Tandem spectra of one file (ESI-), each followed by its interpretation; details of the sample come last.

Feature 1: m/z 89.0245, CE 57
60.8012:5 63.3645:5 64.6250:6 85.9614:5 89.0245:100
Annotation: Composition C3H5O3-; not identified further. This scan alone may not settle the call. Retention 688 s.

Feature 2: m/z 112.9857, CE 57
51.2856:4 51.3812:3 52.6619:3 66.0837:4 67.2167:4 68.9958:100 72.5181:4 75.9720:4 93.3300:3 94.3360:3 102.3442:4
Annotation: [M-H]- of C2HF3O2, probably Trifluoroacetic acid, O=C(O)C(F)(F)F. Class: Carboxylic acids and derivatives. Retention 690 s.
Possible structures for C2HF3O2 [M-H]- (probability): Trifluoroacetic acid, O=C(O)C(F)(F)F 0.76 | none of these 0.24
Peak assignments: 68.9958 CF3-

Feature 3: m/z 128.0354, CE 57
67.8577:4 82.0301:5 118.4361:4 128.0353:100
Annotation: Composition C5H6NO3-; not identified further. This scan alone may not settle the call. Retention 692 s.

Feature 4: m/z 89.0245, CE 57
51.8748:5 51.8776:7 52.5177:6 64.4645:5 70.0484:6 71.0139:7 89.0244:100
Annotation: Composition C3H5O3-; not identified further. This scan alone may not settle the call. Retention 693 s.

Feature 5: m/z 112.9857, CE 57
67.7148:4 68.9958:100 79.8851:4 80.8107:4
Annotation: Ion C2F3O2-, likely [M-H]- of C2HF3O2; structure open. This scan alone may not settle the call. Retention 694 s.
Possible structures for C2HF3O2 [M-H]- (probability): Trifluoroacetic acid, O=C(O)C(F)(F)F 0.43 | 2,2-difluoro-2-hydroxyacetyl fluoride, O=C(F)C(O)(F)F 0.05 | 3,3,4-trifluorodioxetane, FC1OOC1(F)F 0.03 | none of these 0.49
Peak assignments: 68.9958 CF3-

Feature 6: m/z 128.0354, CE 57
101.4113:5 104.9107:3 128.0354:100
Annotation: Composition C5H6NO3-; not identified further. This scan alone may not settle the call. Retention 697 s.

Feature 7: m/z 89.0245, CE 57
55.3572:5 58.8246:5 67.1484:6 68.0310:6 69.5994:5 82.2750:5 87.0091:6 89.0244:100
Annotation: Composition C3H5O3-; not identified further. This scan alone may not settle the call. Retention 698 s.

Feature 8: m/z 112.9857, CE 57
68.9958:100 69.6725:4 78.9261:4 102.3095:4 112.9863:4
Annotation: [M-H]- of C2HF3O2; best candidate, uncertain: Trifluoroacetic acid, O=C(O)C(F)(F)F. This scan alone may not settle the call. Retention 699 s.
Possible structures for C2HF3O2 [M-H]- (probability): Trifluoroacetic acid, O=C(O)C(F)(F)F 0.64 | 2,2-difluoro-2-hydroxyacetyl fluoride, O=C(F)C(O)(F)F 0.06 | 3,3,4-trifluorodioxetane, FC1OOC1(F)F 0.03 | none of these 0.27
Peak assignments: 68.9958 CF3- | 112.9863 precursor

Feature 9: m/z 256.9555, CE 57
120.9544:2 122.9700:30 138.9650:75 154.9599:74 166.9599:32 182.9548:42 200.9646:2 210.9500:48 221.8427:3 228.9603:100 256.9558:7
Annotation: Reads as inorganic or metal-containing ion. Retention 699 s.

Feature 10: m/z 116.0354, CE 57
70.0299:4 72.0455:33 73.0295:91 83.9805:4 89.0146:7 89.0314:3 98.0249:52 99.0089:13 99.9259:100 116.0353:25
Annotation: Composition C4H6NO3-; not identified further. Retention 700 s.
Peak assignments: 70.0299 C3H4NO- | 72.0455 C3H6NO- | 73.0295 C3H5O2- | 98.0249 C4H4NO2- | 99.0089 C4H3O3- | 116.0353 precursor

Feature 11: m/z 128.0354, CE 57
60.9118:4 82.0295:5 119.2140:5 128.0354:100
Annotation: Composition C5H6NO3-; not identified further. Retention 702 s.

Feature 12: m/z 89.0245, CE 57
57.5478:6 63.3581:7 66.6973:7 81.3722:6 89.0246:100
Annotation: Composition C3H5O3-; not identified further. This scan alone may not settle the call. Retention 703 s.

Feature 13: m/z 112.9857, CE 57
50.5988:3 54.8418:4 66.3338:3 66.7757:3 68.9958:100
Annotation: [M-H]- of C2HF3O2; best candidate, uncertain: Trifluoroacetic acid, O=C(O)C(F)(F)F. This scan alone may not settle the call. Retention 704 s.
Possible structures for C2HF3O2 [M-H]- (probability): Trifluoroacetic acid, O=C(O)C(F)(F)F 0.52 | 2,2-difluoro-2-hydroxyacetyl fluoride, O=C(F)C(O)(F)F 0.05 | 3,3,4-trifluorodioxetane, FC1OOC1(F)F 0.04 | none of these 0.39
Peak assignments: 68.9958 CF3-

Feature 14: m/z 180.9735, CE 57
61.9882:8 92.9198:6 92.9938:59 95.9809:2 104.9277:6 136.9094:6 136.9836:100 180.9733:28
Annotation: Reads as inorganic or metal-containing ion. Retention 705 s.

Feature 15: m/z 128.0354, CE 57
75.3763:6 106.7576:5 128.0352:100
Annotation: Composition C5H6NO3-; not identified further. This scan alone may not settle the call. Retention 706 s.

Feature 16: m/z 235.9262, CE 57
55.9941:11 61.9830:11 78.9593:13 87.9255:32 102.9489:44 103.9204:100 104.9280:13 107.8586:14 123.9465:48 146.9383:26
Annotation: Reads as inorganic or metal-containing ion. Retention 707 s.

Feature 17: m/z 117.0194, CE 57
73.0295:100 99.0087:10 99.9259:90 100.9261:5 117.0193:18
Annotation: [M-H]- of C4H6O4, probably Succinic acid, O=C(O)CCC(=O)O. Retention 708 s.
Possible structures for C4H6O4 [M-H]- (probability): Succinic acid, O=C(O)CCC(=O)O 0.75 | none of these 0.25
Peak assignments: 73.0295 C3H5O2- | 99.0087 C4H3O3- | 117.0193 precursor

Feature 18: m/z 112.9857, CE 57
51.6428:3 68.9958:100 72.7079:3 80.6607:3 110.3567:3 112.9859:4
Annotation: [M-H]- of C2HF3O2; best candidate, uncertain: Trifluoroacetic acid, O=C(O)C(F)(F)F. Class: Carboxylic acids and derivatives. This scan alone may not settle the call. Retention 709 s.
Possible structures for C2HF3O2 [M-H]- (probability): Trifluoroacetic acid, O=C(O)C(F)(F)F 0.61 | 2,2-difluoro-2-hydroxyacetyl fluoride, O=C(F)C(O)(F)F 0.06 | 3,3,4-trifluorodioxetane, FC1OOC1(F)F 0.04 | none of these 0.29
Peak assignments: 68.9958 CF3- | 112.9859 precursor

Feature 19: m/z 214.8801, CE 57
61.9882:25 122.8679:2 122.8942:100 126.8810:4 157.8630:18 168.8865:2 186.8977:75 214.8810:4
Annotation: Reads as inorganic or metal-containing ion. Retention 709 s.

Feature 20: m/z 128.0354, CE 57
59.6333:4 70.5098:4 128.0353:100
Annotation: Composition C5H6NO3-; not identified further. This scan alone may not settle the call. Retention 711 s.

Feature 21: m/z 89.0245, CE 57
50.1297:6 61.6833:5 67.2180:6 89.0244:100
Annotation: Composition C3H5O3-; not identified further. This scan alone may not settle the call. Retention 713 s.

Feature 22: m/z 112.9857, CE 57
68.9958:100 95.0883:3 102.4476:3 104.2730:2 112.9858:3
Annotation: [M-H]- of C2HF3O2, probably Trifluoroacetic acid, O=C(O)C(F)(F)F. Class: Carboxylic acids and derivatives. This scan alone may not settle the call. Retention 713 s.
Possible structures for C2HF3O2 [M-H]- (probability): Trifluoroacetic acid, O=C(O)C(F)(F)F 0.72 | 2,2-difluoro-2-hydroxyacetyl fluoride, O=C(F)C(O)(F)F 0.03 | none of these 0.25
Peak assignments: 68.9958 CF3- | 112.9858 precursor

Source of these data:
Species named by the depositors: Eggerthella lenta
MS platform: Thermo Q Exactive HF hybrid Orbitrap
Sample: arg group: R; strain: c; time point: TP4; chromatography: HILIC; ACQUITY UPLC BEH Amide (150 x 2.1mm,1.7um); material: Bacterial culture supernatant; sample: R_c_TP4i_1
Dataset: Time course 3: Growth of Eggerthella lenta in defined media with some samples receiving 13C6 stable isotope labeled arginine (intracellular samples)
